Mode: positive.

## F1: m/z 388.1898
**dominant (above 50% of base peak)** 86.096 [C5H12N+] 116.071 [C5H10NO2+]
**major (15-50%)** 70.065 [C4H8N+]
**minor (4-15%)** 61.040
**trace (below 4%)** 69.070 104.053 117.074 213.091
Result: Ion formula probably C17H30N3O5S+. Elutes at 3.2 min.

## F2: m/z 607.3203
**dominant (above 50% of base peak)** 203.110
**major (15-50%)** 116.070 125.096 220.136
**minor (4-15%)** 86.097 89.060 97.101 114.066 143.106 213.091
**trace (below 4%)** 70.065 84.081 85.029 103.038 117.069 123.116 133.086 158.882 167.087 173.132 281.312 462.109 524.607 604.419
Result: Fragments with one fitting formula: 125.096 C8H13O+, 116.070 C5H10NO2+, 97.101 C7H13+, 89.060 C4H9O2+, 86.097 C5H12N+. Elutes at 3.3 min.

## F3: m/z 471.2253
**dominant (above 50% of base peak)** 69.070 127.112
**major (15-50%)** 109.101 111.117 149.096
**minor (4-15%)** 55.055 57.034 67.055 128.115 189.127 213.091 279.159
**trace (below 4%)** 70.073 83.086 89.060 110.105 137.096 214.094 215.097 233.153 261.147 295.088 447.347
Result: Fragments with one fitting formula: 149.096 C10H13O+, 127.112 C8H15O+, 111.117 C8H15+, 109.101 C8H13+, 69.070 C5H9+, 67.055 C5H7+, 57.034 C3H5O+, 55.055 C4H7+. Elutes at 3.5 min.

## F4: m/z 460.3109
**dominant (above 50% of base peak)** 73.065 [C4H9O+] 89.060 [C4H9O2+] 117.091 [C6H13O2+] 133.086 [C6H13O3+]
**major (15-50%)** 161.117 [C8H17O3+]
**minor (4-15%)** 87.044 [C4H7O2+] 177.112 [C8H17O4+] 443.285 [C20H43O10+ (loss of NH3)]
**trace (below 4%)** 107.070 114.066 118.094 131.070 231.139 249.148 447.347
Result: Likely PEG-10EO, CCOCCOCCOCCOCCOCCOCCOCCOCCOCCO (C20H42O10, [M+NH4]+). Likely class: Organooxygen compounds. Elutes at 3.2 min.
Ranked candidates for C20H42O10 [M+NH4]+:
PEG-10EO, CCOCCOCCOCCOCCOCCOCCOCCOCCOCCO: 74%
none of these: 26%

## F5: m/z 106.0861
**dominant (above 50% of base peak)** 58.066 [C3H8N+ (loss of CH4O2)] 106.086 [precursor]
**major (15-50%)** 89.084 95.049
**minor (4-15%)** 79.054 88.076 [C4H10NO+ (loss of H2O)] 96.052
**trace (below 4%)** 53.039 59.069 60.045 69.034 91.054
Result: C4H12NO2+; most likely C4H11NO2 as [M+H]+. No structure assigned. Elutes at 3.4 min.
Ranked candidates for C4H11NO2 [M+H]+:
2-hydroxy-N,N-dimethylethanamine oxide, C[N+](C)([O-])CCO: 49%
none of these: 51%

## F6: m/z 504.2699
**dominant (above 50% of base peak)** 130.050 [C5H8NO3+]
**major (15-50%)** 129.066 [C5H9N2O2+] 147.076 [C5H11N2O3+] 151.075 [C9H11O2+] 197.081 [C10H13O4+] 271.165 [C13H23N2O4+] 293.138 [C16H21O5+]
**minor (4-15%)** 61.040 83.060 [C4H7N2+] 84.044 [C4H6NO+] 85.029 [C4H5O2+] 97.101 [C7H13+] 101.071 [C4H9N2O+] 125.096 [C8H13O+] 142.123 [C8H16NO+] 152.079 153.081 188.107 [C12H14NO+] 234.112 [C13H16NO3+] 247.133 [C15H19O3+] 248.136 253.155 [C13H21N2O3+] 254.138 [C13H20NO4+] 261.112 [C15H17O4+]
**trace (below 4%)** 55.055 81.070 93.070 131.053 141.018 249.139 266.147 267.150 275.127 294.141 311.167 447.346
Result: Ion formula probably C26H38N3O7+. Elutes at 3.4 min.

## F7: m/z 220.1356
**dominant (above 50% of base peak)** 84.081 [C5H10N+ (loss of C5H12O2S)] 145.065
**major (15-50%)** 117.070 [C9H9+ (loss of CH13NO2S)] 203.110 [C10H19O2S+ (loss of NH3)] 220.133
**minor (4-15%)** 55.055 [C4H7+ (loss of C6H15NO2S)] 61.011 [C2H5S+ (loss of C8H17NO2)] 67.054 [C5H7+ (loss of C5H15NO2S)] 81.070 [C6H9+ (loss of C4H13NO2S)] 89.964 90.055 [C3H8NO2+ (loss of C7H14S)] 95.085 [C7H11+ (loss of C3H11NO2S)] 97.101 [C7H13+ (loss of C3H9NO2S)] 105.033 105.070 [C8H9+ (loss of C2H13NO2S)] 107.085 [C8H11+ (loss of C2H11NO2S)] 109.101 [C8H13+ (loss of C2H9NO2S)] 125.096 [C8H13O+ (loss of C2H9NOS)] 132.969 145.101 146.068 149.996 159.117 161.132
**trace (below 4%)** 61.040 69.070 83.086 88.039 91.054 93.070 115.054 119.086 131.985 160.964 178.975 203.143
Result: Ion formula probably C10H22NO2S+. This spectrum alone may not be enough to confirm it. Elutes at 3.5 min.

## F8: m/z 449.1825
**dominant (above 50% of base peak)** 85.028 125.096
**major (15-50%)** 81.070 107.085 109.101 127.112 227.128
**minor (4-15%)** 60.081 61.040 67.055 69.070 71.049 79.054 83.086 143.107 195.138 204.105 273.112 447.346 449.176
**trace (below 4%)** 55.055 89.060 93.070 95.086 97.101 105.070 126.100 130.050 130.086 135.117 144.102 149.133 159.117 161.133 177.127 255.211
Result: Fragments with one fitting formula: 143.107 C8H15O2+, 127.112 C8H15O+, 125.096 C8H13O+, 109.101 C8H13+, 107.085 C8H11+, 85.028 C4H5O2+, 81.070 C6H9+, 79.054 C6H7+, 60.081 C3H10N+. Possible markers: 85.028 (the acylcarnitine marker). Formula candidates: C22H30N2O6P+ (97% of fragment height). Elutes at 3.4 min.

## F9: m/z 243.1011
**dominant (above 50% of base peak)** 243.101 [precursor]
**major (15-50%)** 183.080 [C13H11O+ (loss of C2H4O2)] 196.133 211.075 [C14H11O2+ (loss of CH4O)]
**minor (4-15%)** 168.057 [C12H8O+•] 196.052 [C13H8O2+•] 212.082 [C14H12O2+•] 213.055 [C13H9O3+ (loss of C2H6)] 228.078 [C14H12O3+•]
**trace (below 4%)** 61.040 67.054 69.070 81.070 [C6H9+ (loss of C9H6O3)] 91.054 95.085 107.085 109.101 128.071 130.050 132.970 140.071 141.070 153.070 [C12H9+ (loss of C3H6O3)] 155.085 160.964 161.132 165.070 [C13H9+ (loss of C2H6O3)] 178.975 181.065 [C13H9O+ (loss of C2H6O2)] 182.073 184.084 185.060 [C12H9O2+ (loss of C3H6O)] 197.136
Result: C15H15O3+; most likely C15H14O3 as [M+H]+. No structure assigned. Elutes at 3.6 min.

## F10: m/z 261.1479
**dominant (above 50% of base peak)** 147.080 [C10H11O+ (loss of C6H10O2)] 243.138 [C16H19O2+ (loss of H2O)] 261.149 [precursor]
**major (15-50%)** 58.066 119.085 [C9H11+ (loss of C7H10O3)] 135.080 [C9H11O+ (loss of C7H10O2)] 199.112 [C14H15O+ (loss of C2H6O2)] 201.127 [C14H17O+ (loss of C2H4O2)] 215.143 [C15H19O+ (loss of CH2O2)]
**minor (4-15%)** 55.055 [C4H7+] 62.060 81.070 [C6H9+ (loss of C10H12O3)] 95.085 [C7H11+ (loss of C9H10O3)] 99.044 [C5H7O2+ (loss of C11H14O)] 101.060 [C5H9O2+ (loss of C11H12O)] 107.085 [C8H11+ (loss of C8H10O3)] 121.065 [C8H9O+ (loss of C8H12O2)] 123.080 [C8H11O+ (loss of C8H10O2)] 127.075 [C7H11O2+ (loss of C9H10O)] 133.101 [C10H13+ (loss of C6H8O3)] 145.101 [C11H13+ (loss of C5H8O3)] 148.084 149.097 [C10H13O+ (loss of C6H8O2)] 159.080 [C11H11O+ (loss of C5H10O2)] 161.096 [C11H13O+ (loss of C5H8O2)] 163.075 [C10H11O2+ (loss of C6H10O)] 173.096 [C12H13O+ (loss of C4H8O2)] 173.132 [C13H17+ (loss of C3H4O3)] 183.117 [C14H15+ (loss of C2H6O3)] 187.112 [C13H15O+ (loss of C3H6O2)] 197.133 [C15H17+ (loss of CH2O2 + H2O)] 225.127 [C16H17O+ (loss of 2 H2O)] 244.141
**trace (below 4%)** 93.070 105.070 131.085
Result: C16H21O3+; most likely C16H20O3 as [M+H]+. No structure assigned. Elutes at 3.7 min.
Ranked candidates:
CC(O)C=CC1C=CC(=O)C1=CCCCCCC(=O)O as [M+H-H2O]+: 7%
CC=CCC1C=CC(=O)C1=CCC1CCCC(=O)O1 as [M+H]+: 5%
none of these: 88%

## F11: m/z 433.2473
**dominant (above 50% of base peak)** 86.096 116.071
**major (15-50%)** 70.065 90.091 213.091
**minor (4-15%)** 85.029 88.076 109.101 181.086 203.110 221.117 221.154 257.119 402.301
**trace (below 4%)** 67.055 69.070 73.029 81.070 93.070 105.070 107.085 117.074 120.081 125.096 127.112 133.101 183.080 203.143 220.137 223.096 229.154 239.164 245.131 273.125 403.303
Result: Fragments with one fitting formula: 116.071 C5H10NO2+, 109.101 C8H13+, 90.091 C4H12NO+, 88.076 C4H10NO+, 86.096 C5H12N+, 70.065 C4H8N+. Possible markers: 86.096 (leucine or isoleucine immonium), 70.065 (proline immonium). Formula candidates: C19H37N4O5S+ (93% of fragment height). Elutes at 3.2 min.

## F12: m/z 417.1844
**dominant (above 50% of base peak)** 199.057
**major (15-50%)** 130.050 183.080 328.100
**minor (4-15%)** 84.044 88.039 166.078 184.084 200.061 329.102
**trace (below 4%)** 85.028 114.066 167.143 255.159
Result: Fragments with one fitting formula: 130.050 C5H8NO3+, 88.039 C3H6NO2+, 84.044 C4H6NO+. Formula candidates: C22H29N2O4S+ (94% of fragment height). Elutes at 3.4 min.

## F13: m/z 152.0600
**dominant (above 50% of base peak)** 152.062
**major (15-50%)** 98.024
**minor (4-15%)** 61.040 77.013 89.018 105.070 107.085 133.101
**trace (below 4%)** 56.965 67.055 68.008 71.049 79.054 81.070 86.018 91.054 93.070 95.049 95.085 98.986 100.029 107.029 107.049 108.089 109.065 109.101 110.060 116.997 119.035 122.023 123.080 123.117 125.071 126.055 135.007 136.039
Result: Fragments with one fitting formula: 91.054 C7H7+, 79.054 C6H7+. Elutes at 3.7 min.

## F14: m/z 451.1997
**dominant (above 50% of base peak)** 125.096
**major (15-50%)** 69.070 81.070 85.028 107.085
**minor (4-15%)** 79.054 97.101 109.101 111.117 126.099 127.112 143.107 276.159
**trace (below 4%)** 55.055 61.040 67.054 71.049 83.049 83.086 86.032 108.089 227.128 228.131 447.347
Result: Fragments with one fitting formula: 127.112 C8H15O+, 125.096 C8H13O+, 111.117 C8H15+, 109.101 C8H13+, 107.085 C8H11+, 85.028 C4H5O2+, 81.070 C6H9+, 69.070 C5H9+. Elutes at 3.4 min.

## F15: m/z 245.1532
**dominant (above 50% of base peak)** 167.070
**major (15-50%)** 81.070 [C6H9+ (loss of C10H12O2)] 121.101 [C9H13+ (loss of C7H8O2)] 145.101 [C11H13+ (loss of C5H8O2)] 149.096 [C10H13O+ (loss of C6H8O)] 163.003 163.112 [C11H15O+ (loss of C5H6O)] 168.074 170.060 191.107 [C12H15O2+ (loss of C4H6)] 201.127 [C14H17O+ (loss of C2H4O)] 203.143 [C14H19O+ (loss of C2H2O)] 209.117 245.155 [precursor]
**minor (4-15%)** 61.040 67.054 [C5H7+ (loss of C11H14O2)] 79.054 [C6H7+ (loss of C10H14O2)] 84.960 85.065 [C5H9O+ (loss of C11H12O)] 93.070 [C7H9+ (loss of C9H12O2)] 97.065 [C6H9O+ (loss of C10H12O)] 105.070 [C8H9+ (loss of C8H12O2)] 107.049 [C7H7O+ (loss of C9H14O)] 107.085 [C8H11+ (loss of C8H10O2)] 114.128 119.085 [C9H11+ (loss of C7H10O2)] 121.065 [C8H9O+ (loss of C8H12O)] 131.086 [C10H11+ (loss of C6H10O2)] 135.117 [C10H15+ (loss of C6H6O2)] 139.112 [C9H15O+ (loss of C7H6O)] 144.992 167.106 [C10H15O2+ (loss of C6H6)] 173.097 [C12H13O+ (loss of C4H8O)] 181.122 [C11H17O2+ (loss of C5H4)] 185.118 227.146
Result: The ion is C16H21O2+. Another ion of the same compound would help confirm this. Elutes at 3.3 min.

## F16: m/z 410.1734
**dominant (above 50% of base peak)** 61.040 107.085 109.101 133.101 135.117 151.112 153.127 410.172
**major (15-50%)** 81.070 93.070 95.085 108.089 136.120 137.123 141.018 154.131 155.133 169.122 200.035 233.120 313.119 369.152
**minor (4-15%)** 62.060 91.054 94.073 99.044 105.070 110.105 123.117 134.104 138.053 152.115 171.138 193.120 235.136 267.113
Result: Fragments with one fitting formula: 171.138 C10H19O2+, 169.122 C10H17O2+, 153.127 C10H17O+, 151.112 C10H15O+, 135.117 C10H15+, 133.101 C10H13+, 123.117 C9H15+, 109.101 C8H13+, 107.085 C8H11+, 105.070 C8H9+, 99.044 C5H7O2+, 95.085 C7H11+, 93.070 C7H9+, 91.054 C7H7+, 81.070 C6H9+, 62.060 C2H8NO+. Elutes at 3.2 min.

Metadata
Source: Homo sapiens
MS platform: Q Exactive
Preparation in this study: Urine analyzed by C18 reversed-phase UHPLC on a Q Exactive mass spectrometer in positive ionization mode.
Sample: clinical group: type 1 diabetes; material: urine; method: C18 RP-UHPLC positive mode, Q Exactive
Data set: SEED Grants - - Urine
